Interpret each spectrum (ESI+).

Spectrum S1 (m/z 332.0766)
136.063/100 81.036/13 137.066/11 119.036/8 84.046/6 94.044/6 137.100/5 85.054/5 129.077/5[C4H9N4O+] 116.052/4.
Annotation?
[M+H]+ of C10H14N5O6P; a weak lead is Deoxyadenosine monophosphate, Nc1ncnc2c1ncn2C1CC(O)C(COP(=O)(O)O)O1 or something close to it. (p = 0.64). Elutes at 23 s.
Ranked candidates for C10H14N5O6P [M+H]+: Deoxyadenosine monophosphate, Nc1ncnc2c1ncn2C1CC(O)C(COP(=O)(O)O)O1 0.37 | Nc1ncc2ncn(C3CC(O)C(COP(=O)(O)O)O3)c2n1 0.04 | other 0.59

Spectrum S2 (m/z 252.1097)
136.063/100 119.037/28 195.117/23 137.049/18 125.073/12 110.071/9[C5H8N3+] 120.040/8 194.128/7 153.071/6 167.119/6.
What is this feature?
[M+H]+ of C10H13N5O3; best candidate, uncertain: Deoxyadenosine, Nc1ncnc2c1ncn2C1CC(O)C(CO)O1. A better scan would help confirm this. (p = 0.56). Elutes at 37 s.
Ranked candidates for C10H13N5O3 [M+H]+: Deoxyadenosine, Nc1ncnc2c1ncn2C1CC(O)C(CO)O1 0.56 | 5'-deoxyadenosine, CC1OC(n2cnc3c(N)ncnc32)C(O)C1O 0.04 | cordycepin, Nc1ncnc2c1ncn2C1OC(CO)CC1O 0.03 | other 0.37

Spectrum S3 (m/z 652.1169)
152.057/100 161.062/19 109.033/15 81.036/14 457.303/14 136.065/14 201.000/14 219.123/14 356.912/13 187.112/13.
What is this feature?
Likely formula C20H27N7O14P2 ([M+H]+, ion C20H28N7O14P2+). (p = 0.74). Elutes at 64 s.
Ranked candidates for C20H27N7O14P2 [M+H]+: Cc1cn(C2CC(O)C(COP(=O)(O)OC3CC(n4cnc5c(=O)[nH]c(N)nc54)OC3COP(=O)(O)O)O2)c(=O)[nH]c1=O 0.38 | Cc1cn(C2CC(OP(=O)(O)OCC3OC(n4cnc5c(=O)[nH]c(N)nc54)CC3OP(=O)(O)O)C(CO)O2)c(=O)[nH]c1=O 0.05 | Cc1cn(C2CC(O)C(C(OP(=O)(O)O)C3CC(n4cnc5c(=O)[nH]c(N)nc54)OC3COP(=O)(O)O)O2)c(=O)[nH]c1=O 0.04 | Cc1cn(C2CC(OP(=O)(O)O)C(COP(=O)(O)O)(CC3OC(n4cnc5c(=O)[nH]c(N)nc54)CC3O)O2)c(=O)[nH]c1=O 0.03 | other 0.50

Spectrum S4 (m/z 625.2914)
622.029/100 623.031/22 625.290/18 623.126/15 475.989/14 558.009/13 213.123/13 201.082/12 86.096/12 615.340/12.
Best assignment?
Low-mass fragments fit 86.096 C5H12N+. No confident formula. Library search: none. Elutes at 255 s.

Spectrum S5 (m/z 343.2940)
240.233/100[C15H30NO+] 241.235/33 241.278/11 48.974/9 131.006/8 242.245/8 136.043/8 183.175/8[C12H23O+] 235.072/8 126.970/7.
Best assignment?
Ion formula probably C19H39N2O3+. (p = 0.90). Elutes at 326 s.

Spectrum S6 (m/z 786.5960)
184.075/100[C12H10NO+] 185.075/21 605.543/13 397.159/12 490.333/11[C25H49NO6P+] 631.070/11 643.001/10 768.982/10 86.100/10 732.347/10.
What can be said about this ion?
Ion formula probably C44H85NO8P+. (p = 0.53). Elutes at 401 s.

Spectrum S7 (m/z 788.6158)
184.074/100 185.078/21 605.546/14 606.555/9[C35H77NO4P+] 166.063/9[C5H13NO3P+] 370.154/9 381.922/9 146.983/9 104.111/8 605.602/8.
Which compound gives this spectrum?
Likely the lipid PC 36:1 (C44H86NO8P, [M+H]+). (p = 0.74). Elutes at 409 s.

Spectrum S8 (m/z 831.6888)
184.074/100[C5H15NO4P+] 104.108/22[C5H14NO+] 713.126/15 748.494/15 87.047/13 787.013/12 156.164/12 503.301/12 481.317/11 436.278/11.
Which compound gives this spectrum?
A weak lead: SM 42:1;O3, C47H95N2O7P, [M+H]+. A better scan would help confirm this. (p = 0.69). Elutes at 412 s.

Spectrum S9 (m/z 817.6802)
184.074/100[C5H15NO4P+] 185.077/13 633.599/12 222.935/9 283.171/9[C19H23O2+] 201.070/8[C16H9+] 104.107/8[C5H14NO+] 815.522/8 526.380/7 435.187/6.
What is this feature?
A weak lead: SM 41:1;O3, C46H93N2O7P, [M+H]+. (p = 0.81). Elutes at 434 s.

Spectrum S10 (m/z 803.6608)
184.073/100[C5H15NO4P+] 185.080/21[C9H13O4+] 83.083/16 186.079/13 304.179/13 274.093/12 741.019/12 339.180/12 356.349/11 440.879/11.
What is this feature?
The ion is C45H92N2O7P+. A better scan would help confirm this. (p = 0.94). Elutes at 435 s.

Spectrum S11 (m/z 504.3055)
461.265/100[C21H43NaO7P+] 341.303/67[C21H41O3+] 462.268/35 342.316/32 443.257/31[C21H41NaO6P+] 504.306/21[C23H48NNaO7P+ precursor] 186.805/21 195.002/21[C3H9NaO6P+] 353.145/17 143.983/15.
What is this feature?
Likely the lipid LPE 18:0 (C23H48NO7P, [M+Na]+). (p = 0.79). Elutes at 442 s.

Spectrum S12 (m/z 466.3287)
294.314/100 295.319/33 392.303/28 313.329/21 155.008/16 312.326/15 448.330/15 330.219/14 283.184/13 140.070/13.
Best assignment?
Likely the lipid LPE O-18:1 (C23H48NO6P, [M+H]+). Elutes at 457 s.

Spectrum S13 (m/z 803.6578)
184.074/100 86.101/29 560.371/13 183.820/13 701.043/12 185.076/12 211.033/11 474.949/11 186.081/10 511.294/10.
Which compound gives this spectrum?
Ion formula probably C45H92N2O7P+. A better scan would help confirm this. Elutes at 466 s.

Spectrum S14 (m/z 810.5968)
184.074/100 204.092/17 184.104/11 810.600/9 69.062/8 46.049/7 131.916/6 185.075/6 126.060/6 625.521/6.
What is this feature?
Likely formula C46H84NO8P ([M+H]+, ion C46H85NO8P+). (p = 0.74). Elutes at 487 s.

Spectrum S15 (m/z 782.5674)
184.074/100 146.981/20 599.502/11[C39H67O4+] 782.562/9[C44H81NO8P+ precursor] 545.277/8 126.002/7 534.199/7 302.209/7 723.494/7[C41H72O8P+] 204.100/7.
Best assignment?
Likely the lipid PC 36:4 (C44H80NO8P, [M+H]+). (p = 0.90). Elutes at 493 s.

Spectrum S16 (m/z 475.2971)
251.047/100 307.112/54[C16H20O4P+] 363.173/46[C20H28O4P+] 251.102/11 91.057/11 168.016/11 252.052/11 175.011/10 401.187/10 85.089/9.
Annotation?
Ion formula probably C28H44O4P+. (p = 0.67). Elutes at 494 s.
Ranked candidates for C28H43O4P [M+H]+: CC(C)(C)CC(C)(C)c1ccc(OP(=O)(O)Oc2ccc(C(C)(C)CC(C)(C)C)cc2)cc1 0.29 | bis(4-tert-butylphenyl) 2-ethylhexyl phosphate, CCCCC(CC)COP(=O)(Oc1ccc(C(C)(C)C)cc1)Oc1ccc(C(C)(C)C)cc1 0.09 | 2-hexyldecyl diphenyl phosphate, CCCCCCCCC(CCCCCC)COP(=O)(Oc1ccccc1)Oc1ccccc1 0.04 | other 0.58

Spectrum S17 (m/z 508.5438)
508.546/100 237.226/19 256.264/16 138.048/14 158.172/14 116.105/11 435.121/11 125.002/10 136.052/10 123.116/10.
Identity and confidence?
Ion formula probably C34H70NO+. A better scan would help confirm this. Elutes at 501 s.

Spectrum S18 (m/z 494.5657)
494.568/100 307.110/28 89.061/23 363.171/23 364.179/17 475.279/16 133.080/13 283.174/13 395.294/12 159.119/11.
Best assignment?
Ion formula probably C34H72N+. A better scan would help confirm this. Some main peaks are unassigned, so the spectrum may be mixed. Elutes at 502 s.

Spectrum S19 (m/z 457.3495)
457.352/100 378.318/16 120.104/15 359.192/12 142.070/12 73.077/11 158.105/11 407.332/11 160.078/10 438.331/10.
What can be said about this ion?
Low-mass fragments fit 73.077 C3H9N2+. No confident formula. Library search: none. Elutes at 505 s.

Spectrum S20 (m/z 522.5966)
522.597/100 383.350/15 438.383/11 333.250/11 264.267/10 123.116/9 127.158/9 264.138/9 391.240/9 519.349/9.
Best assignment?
Ion formula probably C36H76N+. Elutes at 511 s.

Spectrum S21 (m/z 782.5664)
184.075/100 146.984/13[C4H4O4P+] 599.494/10 723.495/9[C41H72O8P+] 724.498/9 782.571/9[C44H81NO8P+ precursor] 184.102/8 578.530/5 86.098/5[C5H12N+] 438.495/5.
Annotation?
Likely the lipid PC 36:4 (C44H80NO8P, [M+H]+). (p = 0.77). Elutes at 518 s.

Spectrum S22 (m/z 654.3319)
581.244/100[C29H43O8P2+] 637.306/58[C33H51O8P2+] 582.249/23 638.309/22 393.089/20 469.115/17[C21H27O8P2+] 525.181/17[C25H35O8P2+] 265.268/11 583.249/10 526.191/9.
Best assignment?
Ion formula probably C33H54NO8P2+. The call may need more than this one scan. (p = 0.67). Elutes at 521 s.
Ranked candidates for C33H50O8P2 [M+NH4]+: CC(C)(C)c1ccc(OP2(=O)OCC3(CO2)COP(=O)(Oc2ccc(C(C)(C)C)cc2C(C)(C)C)OC3)c(C(C)(C)C)c1 0.34 | other 0.66

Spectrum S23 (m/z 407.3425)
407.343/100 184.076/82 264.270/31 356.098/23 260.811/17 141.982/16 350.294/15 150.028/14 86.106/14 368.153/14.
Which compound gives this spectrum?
No confident formula. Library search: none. Elutes at 521 s.

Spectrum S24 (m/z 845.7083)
184.073/100[C5H15NO4P+] 204.088/15 661.618/10[C43H81O4+] 185.083/8 86.100/8 340.293/7 657.448/7 121.104/7 256.030/7 648.310/7.
Which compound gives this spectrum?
Likely the lipid PC O-40:2 (C48H94NO7P, [M+NH4]+). (p = 0.74). Elutes at 528 s.

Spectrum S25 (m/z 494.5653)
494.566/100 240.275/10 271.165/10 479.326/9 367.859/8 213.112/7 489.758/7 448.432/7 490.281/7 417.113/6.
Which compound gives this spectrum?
Ion formula probably C34H72N+. A better scan would help confirm this. Elutes at 529 s.

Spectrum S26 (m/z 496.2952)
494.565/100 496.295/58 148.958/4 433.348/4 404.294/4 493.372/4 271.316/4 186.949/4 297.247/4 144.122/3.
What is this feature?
Ion formula probably C28H44NNaO3P+. This ion alone may not settle the call. Some main peaks are unassigned, so the spectrum may be mixed. Elutes at 543 s.

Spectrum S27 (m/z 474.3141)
362.188/100[C20H29NO3P+] 306.124/77[C16H21NO3P+] 250.062/50[C12H13NO3P+] 433.307/30 434.314/28 363.188/25 362.240/17 184.139/17 251.067/16 437.962/14.
What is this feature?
Ion formula probably C28H45NO3P+. A better scan would help confirm this. (p = 0.71). Elutes at 543 s.
Ranked candidates for C28H44NO3P [M+H]+: CC(C)(C)c1ccc(OP(N)(=O)Oc2ccc(C(C)(C)C)cc2C(C)(C)C)c(C(C)(C)C)c1 (in silico) 0.11 | other 0.89

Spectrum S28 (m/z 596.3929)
411.386/100[C26H51O3+] 412.384/51 310.315/28 155.012/26 396.377/21 137.133/20[C10H17+] 425.387/19 491.349/19[C26H52O6P+] 413.382/17 327.339/16.
What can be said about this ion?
A weak lead: PS O-23:0, C29H58NO9P, [M+H]+. (p = 0.57). Elutes at 556 s.

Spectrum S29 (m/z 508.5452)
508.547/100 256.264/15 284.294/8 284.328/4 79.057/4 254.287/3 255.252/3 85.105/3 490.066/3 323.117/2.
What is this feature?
Ion formula probably C34H70NO+. Elutes at 560 s.

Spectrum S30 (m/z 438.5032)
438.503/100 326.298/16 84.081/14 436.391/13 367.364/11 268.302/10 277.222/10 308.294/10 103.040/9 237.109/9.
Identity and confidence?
Ion formula probably C30H64N+. A better scan would help confirm this. Elutes at 562 s.

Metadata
Organism listed for the study: Homo sapiens
Acquired on: maXis
Preparation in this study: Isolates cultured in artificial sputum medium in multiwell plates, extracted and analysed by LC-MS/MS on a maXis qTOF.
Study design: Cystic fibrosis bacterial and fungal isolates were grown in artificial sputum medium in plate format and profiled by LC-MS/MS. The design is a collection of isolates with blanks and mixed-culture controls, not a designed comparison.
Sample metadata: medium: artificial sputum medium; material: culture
Data set: CF Strains ASM Media
Keywords: Cystic Fibrosis, isolates, pathogen
